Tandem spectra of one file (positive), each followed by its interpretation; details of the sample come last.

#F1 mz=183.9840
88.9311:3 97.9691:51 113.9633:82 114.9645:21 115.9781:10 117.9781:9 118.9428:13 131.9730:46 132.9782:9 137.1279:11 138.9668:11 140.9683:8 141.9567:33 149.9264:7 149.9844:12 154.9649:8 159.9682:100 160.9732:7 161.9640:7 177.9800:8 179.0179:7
Reads as inorganic or metal-containing ion. (p = 0.80). RT 86 s.

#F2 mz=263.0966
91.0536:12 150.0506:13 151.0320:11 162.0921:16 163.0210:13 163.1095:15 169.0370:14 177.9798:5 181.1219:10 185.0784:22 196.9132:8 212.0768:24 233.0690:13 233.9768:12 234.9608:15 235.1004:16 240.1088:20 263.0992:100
Losses from the precursor: CO to 235.1004. RT 90 s.

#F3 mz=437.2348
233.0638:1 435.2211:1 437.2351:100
Tentative composition C18H38NaO10+. This scan alone may not settle the call. RT 49 s.

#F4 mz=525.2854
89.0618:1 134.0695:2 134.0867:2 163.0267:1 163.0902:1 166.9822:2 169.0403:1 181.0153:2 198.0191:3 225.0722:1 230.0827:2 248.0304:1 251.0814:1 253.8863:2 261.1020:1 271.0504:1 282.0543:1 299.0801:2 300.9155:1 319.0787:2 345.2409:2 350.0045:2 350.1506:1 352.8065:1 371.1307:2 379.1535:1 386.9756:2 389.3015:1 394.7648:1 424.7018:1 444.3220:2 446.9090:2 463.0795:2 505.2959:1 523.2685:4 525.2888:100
Tentative composition C22H46NaO12+. This ion alone may not settle the call. RT 90 s.

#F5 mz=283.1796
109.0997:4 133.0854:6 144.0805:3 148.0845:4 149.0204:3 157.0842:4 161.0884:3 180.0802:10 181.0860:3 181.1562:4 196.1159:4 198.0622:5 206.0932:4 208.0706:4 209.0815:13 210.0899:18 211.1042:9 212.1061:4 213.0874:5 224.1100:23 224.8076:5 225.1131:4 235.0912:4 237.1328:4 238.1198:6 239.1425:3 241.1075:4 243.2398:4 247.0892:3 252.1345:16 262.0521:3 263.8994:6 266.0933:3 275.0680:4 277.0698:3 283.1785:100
Tentative composition C18H23N2O+. RT 171 s.

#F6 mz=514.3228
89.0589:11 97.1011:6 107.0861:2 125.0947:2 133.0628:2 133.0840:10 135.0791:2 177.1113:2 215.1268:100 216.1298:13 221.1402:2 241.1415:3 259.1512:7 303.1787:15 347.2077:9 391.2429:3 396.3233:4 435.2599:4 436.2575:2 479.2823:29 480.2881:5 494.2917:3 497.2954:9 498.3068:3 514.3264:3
C23H48NO11+; most likely C23H44O11 as [M+NH4]+. No structure assigned. (p = 0.78). RT 167 s.
Peaks:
- 89.0589 C4H9O2+
- 97.1011 C7H13+
- 215.1268 C11H19O4+
- 259.1512 C13H23O5+
- 435.2599 C21H39O9+
- 479.2823 C23H43O10+
- 497.2954 C23H45O11+

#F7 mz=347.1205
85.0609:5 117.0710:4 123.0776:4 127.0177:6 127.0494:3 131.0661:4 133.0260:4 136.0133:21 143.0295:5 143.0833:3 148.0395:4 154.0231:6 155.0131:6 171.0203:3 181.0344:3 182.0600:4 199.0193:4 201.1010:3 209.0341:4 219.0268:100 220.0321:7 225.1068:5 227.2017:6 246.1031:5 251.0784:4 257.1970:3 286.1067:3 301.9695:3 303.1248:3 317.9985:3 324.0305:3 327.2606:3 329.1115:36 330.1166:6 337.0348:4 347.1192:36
[M+H]+ of C15H17F3N2O4, probably meta-O-Dealkylated flecainide lactam, O=C1CCCC(CNC(=O)c2cc(O)ccc2OCC(F)(F)F)N1. (p = 0.71). RT 154 s.
Peaks:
- 133.0260 C6H4F3+
- 209.0341 C9H6FN2O3+
- 219.0268 C9H6F3O3+
- 225.1068 C13H15F2O+
- 329.1115 C15H16F3N2O3+
- 347.1192 precursor
Ranked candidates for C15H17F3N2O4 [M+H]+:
- meta-O-Dealkylated flecainide lactam, O=C1CCCC(CNC(=O)c2cc(O)ccc2OCC(F)(F)F)N1, p=0.71
- not listed, p=0.29

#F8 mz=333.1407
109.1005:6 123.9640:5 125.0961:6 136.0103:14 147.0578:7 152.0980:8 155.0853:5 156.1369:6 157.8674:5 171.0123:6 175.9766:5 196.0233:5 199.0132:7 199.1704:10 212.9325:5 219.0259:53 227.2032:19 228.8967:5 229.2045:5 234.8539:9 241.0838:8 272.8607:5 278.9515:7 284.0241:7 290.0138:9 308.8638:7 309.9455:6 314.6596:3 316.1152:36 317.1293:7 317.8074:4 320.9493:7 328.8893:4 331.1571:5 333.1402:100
Tentatively Flecainide meta-O-dealkylated, O=C(NCC1CCCCN1)c1cc(O)ccc1OCC(F)(F)F (C15H19F3N2O3, [M+H]+). This scan alone may not settle the call. (p = 0.63). RT 108 s.
Peaks:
- 109.1005 C8H13+
- 125.0961 C8H13O+
- 152.0980 C10H13F+•
- 156.1369 C9H18NO+
- 219.0259 C9H6F3O3+
- 241.0838 C13H12F3O+
- 316.1152 C15H17F3NO3+
- 333.1402 precursor
Ranked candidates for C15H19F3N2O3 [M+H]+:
- Flecainide meta-O-dealkylated, O=C(NCC1CCCCN1)c1cc(O)ccc1OCC(F)(F)F, p=0.63
- not listed, p=0.37

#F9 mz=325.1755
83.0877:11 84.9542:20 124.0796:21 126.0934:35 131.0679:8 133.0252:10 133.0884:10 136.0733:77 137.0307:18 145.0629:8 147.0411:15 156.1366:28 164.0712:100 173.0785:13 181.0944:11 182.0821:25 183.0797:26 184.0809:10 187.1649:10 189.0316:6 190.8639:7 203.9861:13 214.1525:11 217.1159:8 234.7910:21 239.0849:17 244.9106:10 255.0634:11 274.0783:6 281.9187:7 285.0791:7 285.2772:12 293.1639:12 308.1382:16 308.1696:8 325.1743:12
Tentative composition C16H25N2O5+. The call may need more than this one scan. RT 100 s.

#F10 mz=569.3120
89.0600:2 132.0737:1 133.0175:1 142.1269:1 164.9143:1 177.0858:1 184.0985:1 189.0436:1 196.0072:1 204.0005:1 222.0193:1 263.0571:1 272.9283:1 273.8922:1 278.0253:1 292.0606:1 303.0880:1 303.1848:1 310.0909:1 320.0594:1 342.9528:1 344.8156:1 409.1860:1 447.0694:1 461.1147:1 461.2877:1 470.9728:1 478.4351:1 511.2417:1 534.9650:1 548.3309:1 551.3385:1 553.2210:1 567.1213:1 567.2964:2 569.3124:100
Ion formula C24H50NaO13+; adduct and structure open. This ion alone may not settle the call. RT 130 s.

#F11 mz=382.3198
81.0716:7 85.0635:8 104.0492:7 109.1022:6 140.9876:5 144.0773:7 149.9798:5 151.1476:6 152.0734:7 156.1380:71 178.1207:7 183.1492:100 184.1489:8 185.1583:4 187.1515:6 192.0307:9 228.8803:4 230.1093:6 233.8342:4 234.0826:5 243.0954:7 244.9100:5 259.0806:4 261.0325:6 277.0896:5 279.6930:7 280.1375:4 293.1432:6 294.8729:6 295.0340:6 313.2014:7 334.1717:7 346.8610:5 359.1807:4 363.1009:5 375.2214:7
Fragments with one fitting formula: 151.1476 C11H19+, 104.0492 C7H6N+. RT 106 s.

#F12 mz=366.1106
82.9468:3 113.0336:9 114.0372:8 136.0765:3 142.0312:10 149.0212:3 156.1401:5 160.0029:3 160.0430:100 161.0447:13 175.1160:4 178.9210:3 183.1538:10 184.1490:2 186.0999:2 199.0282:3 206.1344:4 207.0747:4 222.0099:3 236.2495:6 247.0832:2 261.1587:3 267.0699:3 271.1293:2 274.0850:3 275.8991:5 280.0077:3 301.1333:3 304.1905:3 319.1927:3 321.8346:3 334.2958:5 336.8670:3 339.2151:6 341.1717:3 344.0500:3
C16H20N3O5S+; most likely C16H19N3O5S as [M+H]+. No structure assigned. (p = 0.86). RT 92 s.
Peaks:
- 113.0336 C4H5N2O2+
- 114.0372 C5H8NS+
- 142.0312 C6H8NOS+
- 160.0430 C6H10NO2S+

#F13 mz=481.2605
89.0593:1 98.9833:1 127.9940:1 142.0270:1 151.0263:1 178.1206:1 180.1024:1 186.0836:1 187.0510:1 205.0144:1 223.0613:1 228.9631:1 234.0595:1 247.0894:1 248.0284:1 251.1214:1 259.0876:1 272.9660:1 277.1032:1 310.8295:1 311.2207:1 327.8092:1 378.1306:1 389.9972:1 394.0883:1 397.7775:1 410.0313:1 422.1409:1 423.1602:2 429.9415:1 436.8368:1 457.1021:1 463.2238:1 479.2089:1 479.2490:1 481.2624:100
Tentative composition C20H42NaO11+. This ion alone may not settle the call. RT 62 s.

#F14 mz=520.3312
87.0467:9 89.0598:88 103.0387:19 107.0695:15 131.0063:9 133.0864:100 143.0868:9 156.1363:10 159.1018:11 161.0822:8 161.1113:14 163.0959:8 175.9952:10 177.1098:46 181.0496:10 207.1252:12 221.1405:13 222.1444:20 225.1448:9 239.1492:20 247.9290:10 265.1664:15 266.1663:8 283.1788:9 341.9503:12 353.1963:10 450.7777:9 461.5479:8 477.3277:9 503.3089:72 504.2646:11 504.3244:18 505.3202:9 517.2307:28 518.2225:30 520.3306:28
[M+NH4]+ of C22H46O12, probably undecaethylene glycol, OCCOCCOCCOCCOCCOCCOCCOCCOCCOCCOCCO. Class: Organooxygen compounds. (p = 0.83). RT 100 s.
Peaks:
- 89.0598 C4H9O2+
- 103.0387 C4H7O3+
- 107.0695 C4H11O3+
- 133.0864 C6H13O3+
- 159.1018 C8H15O3+
- 163.0959 C7H15O4+
- 175.9952 C5H4O7+•
- 181.0496 C9H9O4+
- 207.1252 C12H17NO2+•
- 221.1405 C13H19NO2+•
- 239.1492 C10H23O6+
- 265.1664 C15H23NO3+•
- 520.3306 precursor
Ranked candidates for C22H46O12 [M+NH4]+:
- undecaethylene glycol, OCCOCCOCCOCCOCCOCCOCCOCCOCCOCCOCCO, p=0.83
- not listed, p=0.17

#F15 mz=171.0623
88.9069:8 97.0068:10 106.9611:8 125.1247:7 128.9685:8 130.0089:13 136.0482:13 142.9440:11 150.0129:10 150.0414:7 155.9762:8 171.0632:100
Tentative composition C6H12NaO4+. This ion alone may not settle the call. RT 94 s.

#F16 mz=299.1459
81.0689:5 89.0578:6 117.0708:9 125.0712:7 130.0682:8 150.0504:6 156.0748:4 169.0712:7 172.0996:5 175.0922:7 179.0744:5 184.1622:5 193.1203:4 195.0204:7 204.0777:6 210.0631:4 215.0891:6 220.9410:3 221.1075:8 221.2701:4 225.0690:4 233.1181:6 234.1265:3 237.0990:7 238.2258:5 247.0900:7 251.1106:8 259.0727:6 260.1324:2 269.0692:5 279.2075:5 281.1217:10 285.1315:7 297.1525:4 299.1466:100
Fragments with one fitting formula: 81.0689 C6H9+. RT 157 s.

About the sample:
Source: Homo sapiens
MS platform: maXis
This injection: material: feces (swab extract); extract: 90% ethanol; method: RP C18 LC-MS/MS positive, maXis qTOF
Project: AMG 500 antibiotics 09222016
Tags: Fecal, American Gut, antibiotic
Repository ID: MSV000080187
